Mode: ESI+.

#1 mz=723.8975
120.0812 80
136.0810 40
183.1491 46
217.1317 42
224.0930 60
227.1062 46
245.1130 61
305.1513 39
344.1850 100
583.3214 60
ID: Small ions: 120.0812 C8H10N+. It comes off at 3.1 min.

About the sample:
Study organism: Homo sapiens
Acquired on: maXis
Material: culture supernatant
Extract: SPE, 100% methanol elution
Strain: Lactobacillus gasseri EX336960VC06
Medium: tryptic soy broth
Method: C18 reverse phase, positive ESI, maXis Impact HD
Setting: anaerobic
Study: HMP cultures full set
